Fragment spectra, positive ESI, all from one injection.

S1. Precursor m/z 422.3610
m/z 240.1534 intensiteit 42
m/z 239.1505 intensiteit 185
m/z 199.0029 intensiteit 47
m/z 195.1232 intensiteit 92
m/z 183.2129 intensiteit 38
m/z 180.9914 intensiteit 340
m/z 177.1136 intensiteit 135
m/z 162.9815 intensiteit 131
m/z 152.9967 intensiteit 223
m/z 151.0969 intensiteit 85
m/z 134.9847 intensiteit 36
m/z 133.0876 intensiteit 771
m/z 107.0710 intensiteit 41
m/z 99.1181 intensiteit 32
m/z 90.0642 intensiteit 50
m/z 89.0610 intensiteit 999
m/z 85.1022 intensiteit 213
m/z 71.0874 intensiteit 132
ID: Low-mass fragments fit 89.0610 C4H9O2+, 85.1022 C6H13+. Commonly read as 89.0610 (polyethylene glycol unit), though other structures fit. Eluted at 7.6 min.

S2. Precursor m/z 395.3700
m/z 395.3692 intensiteit 860 = precursor
m/z 199.1495 intensiteit 226 = C15H19+
m/z 185.1342 intensiteit 161 = C14H17+
m/z 173.1334 intensiteit 249 = C13H17+
m/z 161.1336 intensiteit 213 = C12H17+
m/z 159.1180 intensiteit 981 = C12H15+
m/z 157.1030 intensiteit 245
m/z 147.1178 intensiteit 635 = C11H15+
m/z 145.1022 intensiteit 999 = C11H13+
m/z 135.1174 intensiteit 162 = C10H15+
m/z 133.1010 intensiteit 518 = C10H13+
m/z 131.0861 intensiteit 320 = C10H11+
m/z 117.0710 intensiteit 157 = C9H9+
m/z 109.1026 intensiteit 212 = C8H13+
m/z 105.0708 intensiteit 269 = C8H9+
m/z 95.0866 intensiteit 311 = C7H11+
m/z 89.0603 intensiteit 160
m/z 81.0712 intensiteit 218 = C6H9+
ID: Tentative composition C29H47+. Confidence 0.88. Eluted at 7.8 min.
Candidates, with the chance of each: 19% Ikshusterol, CCC(CCC(C)C1CCC2C3C(O)C=C4CC(O)CCC4(C)C3CCC12C)C(C)C as [M+H-2H2O]+ | 4% Stigmast-4-ene-3,6-diol, CCC(CCC(C)C1CCC2C3CC(O)C4=CC(O)CCC4(C)C3CCC12C)C(C)C as [M+H-2H2O]+ | 4% CCC(CCC(C)C1CCC2C3C=CC4=CC=CCC4(C)C3CCC12C)C(C)C as [M+H]+ | 73% something else

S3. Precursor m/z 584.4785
m/z 584.4799 intensiteit 115
m/z 568.4564 intensiteit 88
m/z 567.4514 intensiteit 160 = C30H63O9+
m/z 372.2353 intensiteit 72
m/z 371.2311 intensiteit 223 = C16H35O9+
m/z 327.2072 intensiteit 78
m/z 283.1786 intensiteit 66
m/z 279.0759 intensiteit 103
m/z 273.1725 intensiteit 61
m/z 270.3182 intensiteit 77 = C18H40N+
m/z 221.1397 intensiteit 62 = C10H21O5+
m/z 197.2257 intensiteit 131 = C14H29+
m/z 177.1131 intensiteit 403 = C8H17O4+
m/z 141.1624 intensiteit 60 = C10H21+
m/z 134.0915 intensiteit 55
m/z 133.0864 intensiteit 999 = C6H13O3+
m/z 89.0612 intensiteit 462 = C4H9O2+
m/z 85.1022 intensiteit 91 = C6H13+
ID: Tentative composition C30H66NO9+. This scan alone may not settle the call. Confidence 0.61. Eluted at 7.9 min.
Candidates for C30H62O9 [M+NH4]+, with the chance of each: 31% CCCCCCCCCCCCCCOCCOCCOCCOCCOCCOCCOCCOCCO | 69% something else

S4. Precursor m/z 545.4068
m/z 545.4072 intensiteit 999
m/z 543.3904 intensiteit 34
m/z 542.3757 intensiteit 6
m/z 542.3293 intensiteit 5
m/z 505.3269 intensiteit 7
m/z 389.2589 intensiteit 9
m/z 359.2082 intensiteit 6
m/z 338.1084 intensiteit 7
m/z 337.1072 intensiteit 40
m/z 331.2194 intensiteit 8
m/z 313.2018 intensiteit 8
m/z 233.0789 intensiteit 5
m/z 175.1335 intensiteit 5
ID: Tentative composition C28H58NaO8+. Another ion of the same compound would help confirm this. Eluted at 7.9 min.

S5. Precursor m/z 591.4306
m/z 591.4390 intensiteit 14
m/z 589.4346 intensiteit 193
m/z 430.3809 intensiteit 10
m/z 429.3761 intensiteit 43 = C29H49O2+
m/z 413.3721 intensiteit 47
m/z 412.3689 intensiteit 330
m/z 411.3653 intensiteit 999 = C29H47O+
m/z 393.3534 intensiteit 18
m/z 157.1017 intensiteit 13
m/z 81.0706 intensiteit 16
ID: Tentative composition C35H59O7+. This scan alone may not settle the call. Confidence 0.70. Eluted at 8.0 min.
Candidates for C35H58O7 [M+H]+, with the chance of each: 18% CCC(CCC(C)C1CCC2C3C(=O)C=C4CC(OC5OC(CO)C(O)C(O)C5O)CCC4(C)C3CCC12C)C(C)C | 82% something else

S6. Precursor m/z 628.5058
m/z 628.5065 intensiteit 247
m/z 612.4852 intensiteit 87
m/z 611.4777 intensiteit 195 = C32H67O10+
m/z 415.2595 intensiteit 148
m/z 371.2307 intensiteit 90 = C16H35O9+
m/z 337.1049 intensiteit 84
m/z 325.1987 intensiteit 168 = C18H29O5+
m/z 285.2817 intensiteit 82 = C18H37O2+
m/z 221.1382 intensiteit 90 = C10H21O5+
m/z 197.2274 intensiteit 132 = C14H29+
m/z 178.1163 intensiteit 61
m/z 177.1133 intensiteit 441 = C8H17O4+
m/z 133.0869 intensiteit 999 = C6H13O3+
m/z 117.0909 intensiteit 60 = C6H13O2+
m/z 113.1320 intensiteit 85 = C8H17+
m/z 111.1173 intensiteit 64 = C8H15+
m/z 89.0604 intensiteit 440 = C4H9O2+
m/z 85.1011 intensiteit 95 = C6H13+
ID: Tentative composition C32H70NO10+. This scan alone may not settle the call. Confidence 0.56. Eluted at 7.8 min.
Candidates for C32H66O10 [M+NH4]+, with the chance of each: 26% CCCCCCCCCCCCCCOCCOCCOCCOCCOCCOCCOCCOCCOCCO | 3% CCCCCCCCOCCOCCOCCOCCOCCOCCOCCOCCOCCOCCCCCC | 3% CCCCCCCOCCOCCOCCOCCOCCOCCOCCOCCOCCOCCCCCCC | 68% something else

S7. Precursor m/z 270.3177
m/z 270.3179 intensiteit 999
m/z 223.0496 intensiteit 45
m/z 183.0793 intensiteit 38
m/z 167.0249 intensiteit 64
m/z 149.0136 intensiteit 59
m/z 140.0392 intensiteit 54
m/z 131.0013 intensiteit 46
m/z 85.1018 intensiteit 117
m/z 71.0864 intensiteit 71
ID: Composition C18H40N+; not identified further. Eluted at 7.8 min.

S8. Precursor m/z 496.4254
m/z 494.3521 intensiteit 108
m/z 493.3237 intensiteit 75
m/z 479.3951 intensiteit 124 = C26H55O7+
m/z 439.1961 intensiteit 69
m/z 340.3591 intensiteit 147
m/z 322.3472 intensiteit 520
m/z 283.1787 intensiteit 437
m/z 239.1503 intensiteit 80 = C10H23O6+
m/z 197.2305 intensiteit 69
m/z 195.1246 intensiteit 77
m/z 177.1110 intensiteit 277
m/z 154.0874 intensiteit 85 = C8H12NO2+
m/z 134.0873 intensiteit 97
m/z 133.0863 intensiteit 999
m/z 109.1028 intensiteit 131 = C8H13+
m/z 89.0605 intensiteit 402
m/z 87.0442 intensiteit 82 = C4H7O2+
m/z 83.0866 intensiteit 84 = C6H11+
ID: Ion C26H58NO7+, likely [M+NH4]+ of C26H54O7; structure open. This scan alone may not settle the call. Confidence 0.85. Eluted at 7.9 min.
Candidates for C26H54O7 [M+NH4]+, with the chance of each: 28% 3,6,9,12,15,18-Hexaoxadotriacontan-1-ol, CCCCCCCCCCCCCCOCCOCCOCCOCCOCCOCCO | 5% CCCCCCCCCCCCC(C)OCCOCCOCCOCCOCCOCCO (in silico) | 67% something else

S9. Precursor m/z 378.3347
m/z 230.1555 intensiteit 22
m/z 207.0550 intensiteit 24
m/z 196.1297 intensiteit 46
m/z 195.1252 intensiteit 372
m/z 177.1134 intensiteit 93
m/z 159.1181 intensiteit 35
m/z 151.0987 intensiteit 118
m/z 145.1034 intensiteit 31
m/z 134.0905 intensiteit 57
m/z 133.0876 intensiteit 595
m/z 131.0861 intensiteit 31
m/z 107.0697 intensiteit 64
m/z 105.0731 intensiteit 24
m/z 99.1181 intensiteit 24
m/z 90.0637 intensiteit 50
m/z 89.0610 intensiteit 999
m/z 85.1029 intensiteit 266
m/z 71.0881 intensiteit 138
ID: Low-mass fragments fit 107.0697 C4H11O3+, 89.0610 C4H9O2+, 85.1029 C6H13+. Commonly read as 89.0610 (polyethylene glycol unit), though other structures fit. Eluted at 7.5 min.

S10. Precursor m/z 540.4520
m/z 524.4244 intensiteit 61
m/z 523.4234 intensiteit 225 = C28H59O8+
m/z 329.3058 intensiteit 77
m/z 328.2083 intensiteit 61
m/z 327.2035 intensiteit 428 = C14H31O8+
m/z 283.1757 intensiteit 99 = C12H27O7+
m/z 239.1482 intensiteit 105 = C10H23O6+
m/z 221.1416 intensiteit 82
m/z 197.2268 intensiteit 158 = C14H29+
m/z 177.1127 intensiteit 542
m/z 134.0905 intensiteit 104
m/z 133.0864 intensiteit 999
m/z 117.0917 intensiteit 109 = C6H13O2+
m/z 113.1339 intensiteit 61 = C8H17+
m/z 99.1184 intensiteit 65 = C7H15+
m/z 89.0607 intensiteit 693
m/z 85.1039 intensiteit 159
m/z 71.0873 intensiteit 96 = C5H11+
ID: Tentative composition C28H62NO8+. This scan alone may not settle the call. Confidence 0.66. Eluted at 7.9 min.
Candidates for C28H58O8 [M+NH4]+, with the chance of each: 35% CCCCCCCCCCCCCCOCCOCCOCCOCCOCCOCCOCCO | 65% something else

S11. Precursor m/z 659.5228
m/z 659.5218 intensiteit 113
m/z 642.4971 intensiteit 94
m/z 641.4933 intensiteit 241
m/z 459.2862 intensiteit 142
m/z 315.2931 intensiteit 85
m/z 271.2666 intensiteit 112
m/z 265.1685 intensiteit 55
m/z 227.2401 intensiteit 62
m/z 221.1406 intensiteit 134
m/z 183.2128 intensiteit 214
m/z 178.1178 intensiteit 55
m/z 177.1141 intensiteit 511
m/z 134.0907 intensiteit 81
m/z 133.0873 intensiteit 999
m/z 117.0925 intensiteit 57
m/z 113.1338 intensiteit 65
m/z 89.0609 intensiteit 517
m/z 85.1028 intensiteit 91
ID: Tentative composition C33H72NO11+. What was isolated is the M+1 isotope of that ion. Confidence 0.59. Eluted at 7.6 min.

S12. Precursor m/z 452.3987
m/z 435.3730 intensiteit 194
m/z 395.2065 intensiteit 292
m/z 341.3115 intensiteit 205
m/z 245.2305 intensiteit 262
m/z 239.1539 intensiteit 999
m/z 195.1235 intensiteit 187 = C8H19O5+
m/z 187.1478 intensiteit 242 = C14H19+
m/z 187.1092 intensiteit 187
m/z 177.1135 intensiteit 374
m/z 151.0898 intensiteit 196
m/z 147.1165 intensiteit 198 = C11H15+
m/z 135.1178 intensiteit 217 = C10H15+
m/z 133.0863 intensiteit 931
m/z 109.1036 intensiteit 303
m/z 95.0866 intensiteit 208 = C7H11+
m/z 90.0605 intensiteit 173
m/z 89.0596 intensiteit 883
ID: Ion C24H54NO6+, likely [M+NH4]+ of C24H50O6; structure open. This scan alone may not settle the call. Confidence 0.90. Eluted at 7.9 min.
Candidates for C24H50O6 [M+NH4]+, with the chance of each: 49% CCCCCCCCCCCCCCOCCOCCOCCOCCOCCO | 51% something else

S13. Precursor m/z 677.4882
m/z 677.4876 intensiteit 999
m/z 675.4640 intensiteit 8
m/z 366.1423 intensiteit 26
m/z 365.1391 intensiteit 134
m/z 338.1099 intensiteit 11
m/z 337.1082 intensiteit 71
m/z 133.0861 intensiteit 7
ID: Tentative composition C34H70NaO11+. Another ion of the same compound would help confirm this. Eluted at 7.8 min.

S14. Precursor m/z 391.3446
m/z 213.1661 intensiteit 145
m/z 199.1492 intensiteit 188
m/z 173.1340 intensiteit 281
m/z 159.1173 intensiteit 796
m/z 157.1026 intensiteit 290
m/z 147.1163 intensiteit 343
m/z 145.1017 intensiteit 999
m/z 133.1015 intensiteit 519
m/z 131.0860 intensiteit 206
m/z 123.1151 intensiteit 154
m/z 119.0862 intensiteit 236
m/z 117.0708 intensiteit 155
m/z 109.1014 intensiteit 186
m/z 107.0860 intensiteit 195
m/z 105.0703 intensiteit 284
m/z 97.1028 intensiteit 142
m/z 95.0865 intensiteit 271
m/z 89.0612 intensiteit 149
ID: Ranked ion formulas (unconfirmed): C22H47O5+ (score 0.24, explains 93%). Low-mass fragments fit 107.0860 C8H11+, 97.1028 C7H13+, 95.0865 C7H11+, 89.0612 C4H9O2+. Eluted at 7.9 min.

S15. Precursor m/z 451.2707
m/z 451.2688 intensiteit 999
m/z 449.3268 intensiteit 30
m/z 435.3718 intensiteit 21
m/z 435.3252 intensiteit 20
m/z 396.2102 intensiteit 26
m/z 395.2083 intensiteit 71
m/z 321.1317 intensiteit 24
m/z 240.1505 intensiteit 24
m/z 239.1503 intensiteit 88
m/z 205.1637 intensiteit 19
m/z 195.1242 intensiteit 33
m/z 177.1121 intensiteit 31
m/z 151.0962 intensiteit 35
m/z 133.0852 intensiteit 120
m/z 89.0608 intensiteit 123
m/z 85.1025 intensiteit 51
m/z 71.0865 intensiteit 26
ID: Ranked ion formulas (unconfirmed): C25H39O7+ (score 0.36, explains 82%). Mass differences fit C4H8 to 395.2083. Low-mass fragments fit 89.0608 C4H9O2+, 85.1025 C6H13+, 71.0865 C5H11+. Commonly read as 89.0608 (polyethylene glycol unit), though other structures fit. Eluted at 7.9 min.

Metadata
Sample origin: Homo sapiens
Mass spectrometer: maXis
Preparation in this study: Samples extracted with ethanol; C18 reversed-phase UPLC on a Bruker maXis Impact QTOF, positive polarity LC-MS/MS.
Clinical group: healthy late preterm infant
Material: feces
Method: C18 RP-UPLC maXis Impact positive mode
Accession: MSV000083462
